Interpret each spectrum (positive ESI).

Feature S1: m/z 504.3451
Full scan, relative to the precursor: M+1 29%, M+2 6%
strong (>30%): 86.0970 [C5H12N+] 504.3457 [C26H51NO6P+ precursor]
medium (5-30%): 125.0002 [C2H6O4P+] 163.0157 [C5H8O4P+] 445.2723 [C23H42O6P+ (loss of C3H9N)]
weak (<5%): 71.0736 95.0861 [C7H11+] 181.0264 [C5H10O5P+] 184.0738 [C5H15NO4P+]
Ion formula probably C26H51NO6P+. Likely class: Glycerophospholipids. Retention time: 213 s.

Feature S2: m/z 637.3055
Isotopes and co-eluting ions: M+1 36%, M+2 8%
strong (>30%): 337.0237 [C11H15O8P2+] 393.0866 [C15H23O8P2+] 525.1810 [C25H35O8P2+] 581.2435 [C29H43O8P2+ (loss of C4H8)]
medium (5-30%): 57.0706 [C4H9+] 147.1166 [C11H15+] 215.0060 239.0469 [C11H12O4P+] 469.1178 [C21H27O8P2+] 637.3043 [C33H51O8P2+ precursor]
weak (<5%): 83.0498 [C5H7O+]
Tentatively CC(C)(C)c1ccc(OP2(=O)OCC3(CO2)COP(=O)(Oc2ccc(C(C)(C)C)cc2C(C)(C)C)OC3)c(C(C)(C)C)c1 or a related isomer (C33H50O8P2, [M+H]+). Retention time: 214 s.
Candidates for C33H50O8P2 [M+H]+, with the chance of each: 0.46 CC(C)(C)c1ccc(OP2(=O)OCC3(CO2)COP(=O)(Oc2ccc(C(C)(C)C)cc2C(C)(C)C)OC3)c(C(C)(C)C)c1; 0.54 other

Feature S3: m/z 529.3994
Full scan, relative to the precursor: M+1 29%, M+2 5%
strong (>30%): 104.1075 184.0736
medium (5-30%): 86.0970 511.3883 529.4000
Small ions: 104.1075 C5H14NO+, 86.0970 C5H12N+. Possible markers: 104.1075 (choline). Ranked ion formulas (unconfirmed): C25H58N2O7P+ (score 0.35, explains 100%). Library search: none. Retention time: 214 s.

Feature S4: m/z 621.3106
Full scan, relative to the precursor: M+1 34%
strong (>30%): 353.1881 [C19H30O4P+] 509.1866 [C25H35O7P2+] 565.2498 [C29H43O7P2+ (loss of C4H8)] 621.3107 [C33H51O7P2+ precursor]
medium (5-30%): 57.0706 [C4H9+] 165.0314 [C5H10O4P+] 184.0735 [C9H12O4+•] 223.0524 [C11H12O3P+] 241.0625 [C11H14O4P+] 279.1145 [C15H20O3P+] 297.1259 [C15H22O4P+] 433.1547 [C19H31O7P2+] 453.1225
weak (<5%): 83.0499 [C5H7O+] 147.1173 [C11H15+] 269.1309 [C14H22O3P+] 321.0298 [C11H15O7P2+] 397.0620 [C17H19O7P2+]
Likely formula C33H50O7P2 ([M+H]+, ion C33H51O7P2+). Retention time: 216 s.
Candidates for C33H50O7P2 [M+H]+, with the chance of each: 0.08 CC(C)(C)c1ccc(OP2(=O)OCC3(CO2)COP(=O)(c2ccc(C(C)(C)C)cc2C(C)(C)C)OC3)c(C(C)(C)C)c1 (in silico); 0.08 CC(C)(C)c1ccc(OP2OCC3(CO2)COP(=O)(Oc2ccc(C(C)(C)C)cc2C(C)(C)C)OC3)c(C(C)(C)C)c1; 0.84 other

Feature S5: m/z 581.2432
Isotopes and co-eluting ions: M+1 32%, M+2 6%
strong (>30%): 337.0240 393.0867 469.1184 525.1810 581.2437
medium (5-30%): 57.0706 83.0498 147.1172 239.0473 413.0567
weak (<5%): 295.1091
Precursor loses C4H8 to 525.1810. Small ions: 147.1172 C11H15+, 83.0498 C5H7O+, 57.0706 C4H9+. No confident formula. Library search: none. Retention time: 217 s.

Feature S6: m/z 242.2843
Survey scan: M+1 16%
strong (>30%): 242.2843 [C16H36N+ precursor]
weak (<5%): 142.1592 [C9H20N+] 184.2062 [C12H26N+ (loss of C4H10)] 186.2218 [C12H28N+ (loss of C4H8)]
[M]+ of C16H36N; best candidate, uncertain: Tetrabutylammonium, CCCC[N+](CCCC)(CCCC)CCCC. Retention time: 217 s.
Candidates for C16H36N [M]+, with the chance of each: 0.54 Tetrabutylammonium, CCCC[N+](CCCC)(CCCC)CCCC; 0.46 other

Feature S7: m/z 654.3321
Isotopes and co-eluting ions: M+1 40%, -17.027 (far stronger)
strong (>30%): 215.9717 525.1832 [C25H35O8P2+] 581.2443 [C29H43O8P2+ (loss of C4H11N)] 637.3066 [C33H51O8P2+ (loss of NH3)]
medium (5-30%): 52.9287 57.0705 [C4H9+] 135.8327 179.0079 215.9924 216.0039 337.0242 [C11H15O8P2+] 351.2329 [C24H31O2+] 393.0839 469.1165
weak (<5%): 151.8536 238.2819 241.1643 275.7582
[M+NH4]+ of C33H50O8P2; best candidate, uncertain: CC(C)(C)c1ccc(OP2(=O)OCC3(CO2)COP(=O)(Oc2ccc(C(C)(C)C)cc2C(C)(C)C)OC3)c(C(C)(C)C)c1. Retention time: 218 s.
Candidates for C33H50O8P2 [M+NH4]+, with the chance of each: 0.62 CC(C)(C)c1ccc(OP2(=O)OCC3(CO2)COP(=O)(Oc2ccc(C(C)(C)C)cc2C(C)(C)C)OC3)c(C(C)(C)C)c1; 0.38 other

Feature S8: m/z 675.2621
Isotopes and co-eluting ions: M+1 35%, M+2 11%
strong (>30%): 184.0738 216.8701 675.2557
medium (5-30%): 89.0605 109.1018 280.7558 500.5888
Small ions: 109.1018 C8H13+, 89.0605 C4H9O2+. No confident formula. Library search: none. Retention time: 220 s.

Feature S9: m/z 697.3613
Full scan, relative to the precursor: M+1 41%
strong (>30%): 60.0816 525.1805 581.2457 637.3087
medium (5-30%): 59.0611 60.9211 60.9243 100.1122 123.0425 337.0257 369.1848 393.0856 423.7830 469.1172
Small ions: 100.1122 C6H14N+, 60.0816 C3H10N+, 59.0611 C2H7N2+. No confident formula. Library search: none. Retention time: 221 s.

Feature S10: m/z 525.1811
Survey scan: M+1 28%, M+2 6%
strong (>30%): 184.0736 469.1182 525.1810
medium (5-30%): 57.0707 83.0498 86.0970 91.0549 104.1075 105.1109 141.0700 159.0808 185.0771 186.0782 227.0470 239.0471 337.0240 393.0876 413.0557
Small ions: 141.0700 C11H9+, 104.1075 C5H14NO+, 91.0549 C7H7+, 86.0970 C5H12N+, 83.0498 C5H7O+, 57.0707 C4H9+. Possible markers: 104.1075 (choline). No confident formula. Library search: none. Retention time: 222 s.

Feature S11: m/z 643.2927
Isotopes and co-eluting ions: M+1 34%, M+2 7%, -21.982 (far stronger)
strong (>30%): 643.2941 [C33H50NaO7P2+ precursor]
weak (<5%): 69.0705 [C5H9+] 83.0502 [C5H7O+] 89.0602 111.0445 [C6H7O2+] 129.0549 [C6H9O3+] 184.0733 [C9H12O4+•] 215.1277 [C11H19O4+] 375.1713 391.1662 478.1806 497.7588
Likely formula C33H50O7P2 ([M+Na]+, ion C33H50NaO7P2+). This ion alone may not settle the call. Retention time: 224 s.

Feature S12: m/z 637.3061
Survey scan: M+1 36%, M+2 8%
strong (>30%): 337.0239 [C11H15O8P2+] 525.1813 [C25H35O8P2+] 581.2437 [C29H43O8P2+ (loss of C4H8)]
medium (5-30%): 57.0707 [C4H9+] 147.1172 [C11H15+] 215.0139 393.0863 [C15H23O8P2+] 469.1186 [C21H27O8P2+] 637.3064 [C33H51O8P2+ precursor]
weak (<5%): 239.0476 [C11H12O4P+]
Tentatively CC(C)(C)c1ccc(OP2(=O)OCC3(CO2)COP(=O)(Oc2ccc(C(C)(C)C)cc2C(C)(C)C)OC3)c(C(C)(C)C)c1 or a related isomer (C33H50O8P2, [M+H]+). Likely class: Organic phosphoric acids and derivatives. Retention time: 227 s.
Candidates for C33H50O8P2 [M+H]+, with the chance of each: 0.46 CC(C)(C)c1ccc(OP2(=O)OCC3(CO2)COP(=O)(Oc2ccc(C(C)(C)C)cc2C(C)(C)C)OC3)c(C(C)(C)C)c1; 0.54 other

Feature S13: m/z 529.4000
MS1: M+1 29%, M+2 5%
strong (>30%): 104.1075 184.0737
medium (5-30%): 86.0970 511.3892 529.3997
Small ions: 104.1075 C5H14NO+, 86.0970 C5H12N+. Possible markers: 104.1075 (choline). Ranked ion formulas (unconfirmed): C25H58N2O7P+ (score 0.17, explains 100%). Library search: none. Retention time: 227 s.

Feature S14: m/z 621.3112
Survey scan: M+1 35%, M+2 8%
strong (>30%): 621.3111 [C33H51O7P2+ precursor]
medium (5-30%): 83.0498 [C5H7O+] 215.1676 433.1543 [C19H31O7P2+] 565.2484 [C29H43O7P2+ (loss of C4H8)]
weak (<5%): 57.0706 [C4H9+] 215.0459 215.1919 283.1092 509.1850
Likely formula C33H50O7P2 ([M+H]+, ion C33H51O7P2+). This scan alone may not settle the call. Retention time: 228 s.
Candidates for C33H50O7P2 [M+H]+, with the chance of each: 0.07 CC(C)(C)c1ccc(OP2(=O)OCC3(CO2)COP(=O)(c2ccc(C(C)(C)C)cc2C(C)(C)C)OC3)c(C(C)(C)C)c1 (in silico); 0.06 CC(C)(C)c1ccc(OP2OCC3(CO2)COP(=O)(Oc2ccc(C(C)(C)C)cc2C(C)(C)C)OC3)c(C(C)(C)C)c1; 0.87 other

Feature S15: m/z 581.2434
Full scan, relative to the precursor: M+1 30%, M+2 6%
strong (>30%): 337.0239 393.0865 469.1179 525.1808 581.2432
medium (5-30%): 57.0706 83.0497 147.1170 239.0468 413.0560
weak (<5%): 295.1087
Precursor loses C4H8 to 525.1808. Small ions: 147.1170 C11H15+, 83.0497 C5H7O+, 57.0706 C4H9+. No confident formula. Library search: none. Retention time: 228 s.

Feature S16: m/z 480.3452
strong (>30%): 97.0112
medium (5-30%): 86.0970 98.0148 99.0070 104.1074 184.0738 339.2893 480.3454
Likely formula C24H50NO6P ([M+H]+, ion C24H51NO6P+). Some main peaks are unassigned, so the spectrum may be mixed. The spectrum may be mixed. Retention time: 229 s.

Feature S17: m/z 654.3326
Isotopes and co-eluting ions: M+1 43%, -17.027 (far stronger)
strong (>30%): 581.2440 [C29H43O8P2+ (loss of C4H11N)] 637.3079 [C33H51O8P2+ (loss of NH3)]
medium (5-30%): 57.0706 [C4H9+] 60.9195 184.0728 337.0240 [C11H15O8P2+] 393.0865 [C15H23O8P2+] 436.7781 469.1167 525.1765
weak (<5%): 123.9019 317.1221 433.7504
[M+NH4]+ of C33H50O8P2; best candidate, uncertain: CC(C)(C)c1ccc(OP2(=O)OCC3(CO2)COP(=O)(Oc2ccc(C(C)(C)C)cc2C(C)(C)C)OC3)c(C(C)(C)C)c1. This scan alone may not settle the call. Retention time: 231 s.
Candidates for C33H50O8P2 [M+NH4]+, with the chance of each: 0.60 CC(C)(C)c1ccc(OP2(=O)OCC3(CO2)COP(=O)(Oc2ccc(C(C)(C)C)cc2C(C)(C)C)OC3)c(C(C)(C)C)c1; 0.40 other

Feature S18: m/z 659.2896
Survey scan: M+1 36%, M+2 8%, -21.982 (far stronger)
strong (>30%): 659.2879 [C33H50NaO8P2+ precursor]
weak (<5%): 61.9111 77.0466 89.0603 133.0860 201.1043 391.1615 [C21H29O3P2+] 398.8894 453.0124
Ion formula probably C33H50NaO8P2+. This ion alone may not settle the call. Retention time: 231 s.

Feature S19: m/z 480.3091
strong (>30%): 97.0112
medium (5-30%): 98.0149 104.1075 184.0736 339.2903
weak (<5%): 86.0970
Ion formula probably C23H47NO7P+. Some main peaks are unassigned, so the spectrum may be mixed. The spectrum may be mixed. Retention time: 231 s.

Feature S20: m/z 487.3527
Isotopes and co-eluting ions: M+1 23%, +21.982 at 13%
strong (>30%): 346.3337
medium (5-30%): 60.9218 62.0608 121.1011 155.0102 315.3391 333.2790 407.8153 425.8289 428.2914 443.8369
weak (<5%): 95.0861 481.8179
Precursor loses C2H8NO4P to 346.3337. Small ions: 121.1011 C9H13+, 62.0608 C2H8NO+. Ranked ion formulas (unconfirmed): C29H47N2O4+ (score 0.35, explains 50%). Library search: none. Retention time: 232 s.

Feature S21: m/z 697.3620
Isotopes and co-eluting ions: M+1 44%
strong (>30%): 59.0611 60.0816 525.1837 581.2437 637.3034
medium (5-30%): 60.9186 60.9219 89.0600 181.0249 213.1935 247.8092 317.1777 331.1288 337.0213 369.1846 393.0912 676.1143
Small ions: 89.0600 C4H9O2+, 60.0816 C3H10N+, 59.0611 C2H7N2+. Possible markers: 89.0600 (polyethylene glycol unit). No confident formula. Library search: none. Retention time: 232 s.

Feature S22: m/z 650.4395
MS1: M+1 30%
strong (>30%): 184.0736 [C5H15NO4P+]
weak (<5%): 86.0971 [C5H12N+]
Tentatively the lipid PC 25:1;O (C33H65NO9P, [M]+). Retention time: 232 s.

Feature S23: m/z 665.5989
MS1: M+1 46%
strong (>30%): 105.0705 [C8H9+] 384.3266 [C26H42NO+]
medium (5-30%): 117.0703 [C9H9+] 131.0858 [C10H11+] 145.1016 [C11H13+] 184.0737 215.7947 355.3010 [C25H39O+] 367.3016 [C26H39O+] 401.3521 621.3083
weak (<5%): 159.1172 [C12H15+] 173.1333 [C13H17+]
Ion formula probably C44H77N2O2+. Retention time: 234 s.
Candidates for C44H76N2O2 [M+H]+, with the chance of each: 0.10 CCCCCCCCC=CCCCCCCCC(=O)NCc1cccc(CNC(=O)CCCCCCCC=CCCCCCCCC)c1; 0.05 CCCCCCCCC=CCCCCCCCC(=O)NCc1ccc(CNC(=O)CCCCCCCC=CCCCCCCCC)cc1; 0.85 other

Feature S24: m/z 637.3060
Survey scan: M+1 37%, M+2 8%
strong (>30%): 337.0239 [C11H15O8P2+] 525.1812 [C25H35O8P2+] 581.2436 [C29H43O8P2+ (loss of C4H8)]
medium (5-30%): 57.0707 [C4H9+] 147.1170 [C11H15+] 215.0247 [C5H13O5P2+] 393.0866 [C15H23O8P2+] 469.1181 [C21H27O8P2+] 637.3066 [C33H51O8P2+ precursor]
weak (<5%): 214.9868 [C4H9O6P2+]
Tentatively CC(C)(C)c1ccc(OP2(=O)OCC3(CO2)COP(=O)(Oc2ccc(C(C)(C)C)cc2C(C)(C)C)OC3)c(C(C)(C)C)c1 or a related isomer (C33H50O8P2, [M+H]+). Likely class: Organic phosphoric acids and derivatives. Retention time: 238 s.
Candidates for C33H50O8P2 [M+H]+, with the chance of each: 0.46 CC(C)(C)c1ccc(OP2(=O)OCC3(CO2)COP(=O)(Oc2ccc(C(C)(C)C)cc2C(C)(C)C)OC3)c(C(C)(C)C)c1; 0.54 other

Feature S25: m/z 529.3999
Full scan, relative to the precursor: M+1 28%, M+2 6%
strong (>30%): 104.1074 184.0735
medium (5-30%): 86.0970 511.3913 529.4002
Ranked ion formulas (unconfirmed): C32H53N2O4+ (score 0.82, explains 91%); C25H58N2O7P+ (score 0.16, explains 100%). Top candidate: [M+H]+ of C32H52N2O4. Assuming C32H53N2O4+: main product ions: 511.3913 C32H51N2O3+, 104.1074 C5H14NO+, 86.0970 C5H12N+. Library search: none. Retention time: 238 s.

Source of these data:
Organism or sample type: Danio rerio
Acquired on: Thermo Q Exactive HF-X Orbitrap
Study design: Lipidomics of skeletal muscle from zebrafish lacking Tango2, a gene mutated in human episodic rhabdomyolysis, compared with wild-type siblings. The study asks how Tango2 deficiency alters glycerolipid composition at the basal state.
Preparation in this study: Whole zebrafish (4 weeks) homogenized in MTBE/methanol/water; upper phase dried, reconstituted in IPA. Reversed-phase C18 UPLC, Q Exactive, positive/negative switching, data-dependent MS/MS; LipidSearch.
Time: 4 weeks
Method: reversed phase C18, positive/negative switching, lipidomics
Genotype: wild type
Material: muscle
Title: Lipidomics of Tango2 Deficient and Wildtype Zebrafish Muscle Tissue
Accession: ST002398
